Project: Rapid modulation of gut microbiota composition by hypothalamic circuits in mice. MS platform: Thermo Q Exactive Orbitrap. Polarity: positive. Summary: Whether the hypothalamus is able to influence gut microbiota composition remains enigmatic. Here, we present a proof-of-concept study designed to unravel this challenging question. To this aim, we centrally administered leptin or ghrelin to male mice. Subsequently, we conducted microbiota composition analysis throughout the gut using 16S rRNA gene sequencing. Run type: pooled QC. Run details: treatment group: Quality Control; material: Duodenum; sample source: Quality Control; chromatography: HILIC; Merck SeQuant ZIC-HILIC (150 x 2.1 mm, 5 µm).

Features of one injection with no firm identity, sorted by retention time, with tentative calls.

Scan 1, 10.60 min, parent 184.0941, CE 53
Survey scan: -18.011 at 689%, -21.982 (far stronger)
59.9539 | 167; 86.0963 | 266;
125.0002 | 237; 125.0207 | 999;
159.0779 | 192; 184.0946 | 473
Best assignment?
Likely formula C7H15NO3 ([M+Na]+, ion C7H15NNaO3+). Class: Organonitrogen compounds. This ion alone may not settle the call.
Fragment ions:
  184.0946 precursor
  125.0207 C4H6NaO3+ (loss of C3H9N)
  86.0963 C5H12N+ (loss of C2H3NaO3)

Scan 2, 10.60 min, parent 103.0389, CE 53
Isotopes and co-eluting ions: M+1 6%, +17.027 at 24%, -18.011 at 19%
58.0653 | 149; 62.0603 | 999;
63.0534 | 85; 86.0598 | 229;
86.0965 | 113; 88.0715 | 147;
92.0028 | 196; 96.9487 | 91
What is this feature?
No confident formula. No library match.

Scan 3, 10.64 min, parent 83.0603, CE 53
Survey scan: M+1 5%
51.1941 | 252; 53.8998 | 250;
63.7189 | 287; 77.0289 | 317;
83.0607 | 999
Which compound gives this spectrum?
Composition C4H7N2+; not identified further. This scan alone may not settle the call. Some main peaks are unassigned, so the spectrum may be mixed.

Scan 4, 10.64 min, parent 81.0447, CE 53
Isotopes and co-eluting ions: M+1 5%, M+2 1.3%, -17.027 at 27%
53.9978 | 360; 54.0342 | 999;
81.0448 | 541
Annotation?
Likely formula C4H4N2 ([M+H]+, ion C4H5N2+).
Possible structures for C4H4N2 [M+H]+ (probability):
  Pyrimidine, c1cncnc1, p=29%
  Pyridazine, c1ccnnc1, p=7%
  Pyrazine, c1cnccn1, p=7%
  something else, p=57%
Fragment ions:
  81.0448 precursor
  54.0342 C3H4N+ (loss of HCN)

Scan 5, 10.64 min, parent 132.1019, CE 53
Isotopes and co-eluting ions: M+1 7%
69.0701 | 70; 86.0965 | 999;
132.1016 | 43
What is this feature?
Likely formula C6H13NO2 ([M+H]+, ion C6H14NO2+). Class: Carboxylic acids and derivatives.
Possible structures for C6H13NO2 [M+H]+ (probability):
  Leucine, CC(C)CC(N)C(=O)O, p=27%
  Norleucine, CCCCC(N)C(=O)O, p=4%
  Isoleucine, CCC(C)C(N)C(=O)O, p=3%
  something else, p=66%
Fragment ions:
  132.1016 precursor
  86.0965 C5H12N+ (loss of CH2O2)
  69.0701 C5H9+ (loss of CH5NO2)

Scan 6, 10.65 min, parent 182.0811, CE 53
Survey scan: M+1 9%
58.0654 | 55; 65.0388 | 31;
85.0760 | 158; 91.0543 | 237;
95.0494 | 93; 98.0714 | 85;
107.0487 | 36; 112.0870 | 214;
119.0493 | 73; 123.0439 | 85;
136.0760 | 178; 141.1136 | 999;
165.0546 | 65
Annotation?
Composition C9H12NO3+; not identified further. Some main peaks are unassigned, so the spectrum may be mixed.

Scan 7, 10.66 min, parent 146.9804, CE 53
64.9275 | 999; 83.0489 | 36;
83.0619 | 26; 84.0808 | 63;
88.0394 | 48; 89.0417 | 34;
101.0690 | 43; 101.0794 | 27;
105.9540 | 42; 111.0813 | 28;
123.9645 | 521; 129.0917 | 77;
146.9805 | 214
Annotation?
Likely inorganic or metal-containing ion.

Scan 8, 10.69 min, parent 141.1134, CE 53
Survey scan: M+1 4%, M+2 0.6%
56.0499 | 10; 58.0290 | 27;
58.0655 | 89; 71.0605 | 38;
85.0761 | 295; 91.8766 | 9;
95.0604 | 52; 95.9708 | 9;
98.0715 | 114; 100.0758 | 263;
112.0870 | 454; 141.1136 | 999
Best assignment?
[M+H]+ of C6H12N4, probably Methenamine, C1N2CN3CN1CN(C2)C3. Class: Diazinanes.
Possible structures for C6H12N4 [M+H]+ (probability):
  Methenamine, C1N2CN3CN1CN(C2)C3, p=87%
  something else, p=13%
Fragment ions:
  141.1136 precursor
  112.0870 C5H10N3+ (loss of CH3N)
  98.0715 C4H8N3+ (loss of C2H5N)
  95.0604 C5H7N2+ (loss of CH6N2)
  85.0761 C4H9N2+ (loss of C2H4N2)
  71.0605 C3H7N2+ (loss of C3H6N2)
  58.0655 C3H8N+ (loss of C3H5N3)

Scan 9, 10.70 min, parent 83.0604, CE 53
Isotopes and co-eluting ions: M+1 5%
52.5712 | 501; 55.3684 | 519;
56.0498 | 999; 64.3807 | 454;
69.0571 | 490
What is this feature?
Composition C4H7N2+; not identified further. This scan alone may not settle the call.

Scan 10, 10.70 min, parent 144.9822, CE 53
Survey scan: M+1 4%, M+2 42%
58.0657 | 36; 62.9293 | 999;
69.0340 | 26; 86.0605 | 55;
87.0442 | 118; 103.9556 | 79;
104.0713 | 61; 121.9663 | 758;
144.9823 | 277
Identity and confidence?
Likely inorganic or metal-containing ion.

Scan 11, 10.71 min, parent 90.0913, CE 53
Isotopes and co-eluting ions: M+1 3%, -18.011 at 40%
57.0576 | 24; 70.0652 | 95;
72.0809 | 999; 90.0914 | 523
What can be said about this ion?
[M+H]+ of C4H11NO, probably Dimethylethanolamine, CN(C)CCO. Class: Organonitrogen compounds.
Possible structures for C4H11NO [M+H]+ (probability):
  Dimethylethanolamine, CN(C)CCO, p=77%
  something else, p=23%
Fragment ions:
  90.0914 precursor
  72.0809 C4H10N+ (loss of H2O)

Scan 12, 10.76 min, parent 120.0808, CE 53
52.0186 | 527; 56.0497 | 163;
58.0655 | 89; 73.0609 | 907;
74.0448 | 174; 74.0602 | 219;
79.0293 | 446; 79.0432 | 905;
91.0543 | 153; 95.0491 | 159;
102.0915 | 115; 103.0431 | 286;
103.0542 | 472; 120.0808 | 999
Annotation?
Composition C8H10N+; not identified further. This scan alone may not settle the call. The spectrum may be mixed.

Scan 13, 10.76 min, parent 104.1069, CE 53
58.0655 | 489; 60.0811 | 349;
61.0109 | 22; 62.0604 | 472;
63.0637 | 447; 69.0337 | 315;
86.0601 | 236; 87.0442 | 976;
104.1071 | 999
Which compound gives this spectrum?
Composition C5H14NO+; not identified further. The spectrum may be mixed.

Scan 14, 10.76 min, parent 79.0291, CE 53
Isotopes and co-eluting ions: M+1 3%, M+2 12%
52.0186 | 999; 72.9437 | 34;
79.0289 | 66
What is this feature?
Likely formula C4H2N2 ([M+H]+, ion C4H3N2+).
Fragment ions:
  79.0289 precursor
  52.0186 C3H2N+ (loss of HCN)

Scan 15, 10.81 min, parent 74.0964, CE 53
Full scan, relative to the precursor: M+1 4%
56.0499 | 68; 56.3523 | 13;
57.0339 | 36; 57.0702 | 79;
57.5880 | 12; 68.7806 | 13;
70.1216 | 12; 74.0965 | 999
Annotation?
Composition C4H12N+; not identified further.

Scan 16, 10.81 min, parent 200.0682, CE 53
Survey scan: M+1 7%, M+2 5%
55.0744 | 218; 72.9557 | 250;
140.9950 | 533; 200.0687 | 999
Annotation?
Likely formula C7H15NO3 ([M+K]+, ion C7H15KNO3+). Class: Organonitrogen compounds. This ion alone may not settle the call.
Fragment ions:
  200.0687 precursor
  140.9950 C4H6KO3+ (loss of C3H9N)

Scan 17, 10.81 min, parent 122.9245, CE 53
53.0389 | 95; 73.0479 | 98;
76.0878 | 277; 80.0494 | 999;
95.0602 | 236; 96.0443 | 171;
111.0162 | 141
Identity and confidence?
No confident formula. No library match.

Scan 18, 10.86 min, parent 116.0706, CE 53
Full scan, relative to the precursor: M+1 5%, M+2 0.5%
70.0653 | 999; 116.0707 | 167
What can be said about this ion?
Likely formula C5H9NO2 ([M+H]+, ion C5H10NO2+). Class: Carboxylic acids and derivatives. This scan alone may not settle the call.
Possible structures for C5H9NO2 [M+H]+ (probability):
  Proline, O=C(O)C1CCCN1, p=31%
  something else, p=69%
Fragment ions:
  116.0707 precursor
  70.0653 C4H8N+ (loss of CH2O2)

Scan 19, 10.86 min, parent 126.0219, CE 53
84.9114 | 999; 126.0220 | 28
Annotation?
Composition C2H8NO3S+; not identified further. This scan alone may not settle the call. Some main peaks are unassigned, so the spectrum may be mixed. The spectrum may be mixed.

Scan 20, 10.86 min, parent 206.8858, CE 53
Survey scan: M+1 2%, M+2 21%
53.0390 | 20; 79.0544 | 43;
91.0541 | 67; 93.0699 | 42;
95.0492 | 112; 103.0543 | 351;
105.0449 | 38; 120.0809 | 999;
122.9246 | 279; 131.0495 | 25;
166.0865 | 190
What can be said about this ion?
No confident formula. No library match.

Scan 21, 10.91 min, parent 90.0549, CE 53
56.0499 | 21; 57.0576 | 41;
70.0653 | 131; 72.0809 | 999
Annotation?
Composition C3H8NO2+; not identified further. Some main peaks are unassigned, so the spectrum may be mixed. The spectrum may be mixed.

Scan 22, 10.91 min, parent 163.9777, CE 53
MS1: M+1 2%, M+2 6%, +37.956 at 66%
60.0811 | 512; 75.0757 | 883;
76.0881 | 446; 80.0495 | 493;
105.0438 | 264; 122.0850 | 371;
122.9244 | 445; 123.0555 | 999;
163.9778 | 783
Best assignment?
Best ion formula, uncertain: C2H7KNO3S+. This ion alone may not settle the call. Some main peaks are unassigned, so the spectrum may be mixed.

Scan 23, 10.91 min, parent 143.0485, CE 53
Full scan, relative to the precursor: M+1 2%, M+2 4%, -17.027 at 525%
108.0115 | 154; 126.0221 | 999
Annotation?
[M+NH4]+ of C2H7NO3S, probably Taurine, NCCS(=O)(=O)O.
Possible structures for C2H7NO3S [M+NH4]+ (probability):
  Taurine, NCCS(=O)(=O)O, p=78%
  something else, p=22%
Fragment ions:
  126.0221 C2H8NO3S+ (loss of NH3)
  108.0115 C2H6NO2S+ (loss of H2O + NH3)

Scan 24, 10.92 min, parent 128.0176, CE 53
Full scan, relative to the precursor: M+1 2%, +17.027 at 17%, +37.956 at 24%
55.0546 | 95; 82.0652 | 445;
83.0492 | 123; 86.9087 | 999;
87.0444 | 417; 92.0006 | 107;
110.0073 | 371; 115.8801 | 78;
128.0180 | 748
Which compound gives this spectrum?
Mass differences fit H2O to 110.0073. No confident formula. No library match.

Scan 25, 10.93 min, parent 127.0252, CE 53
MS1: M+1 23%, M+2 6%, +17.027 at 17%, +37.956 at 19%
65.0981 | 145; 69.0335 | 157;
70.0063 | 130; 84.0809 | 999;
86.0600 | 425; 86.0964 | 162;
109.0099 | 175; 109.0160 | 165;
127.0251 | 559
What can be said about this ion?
Composition C2H8NO3S+; not identified further. The selected precursor is its M+1 isotope peak.
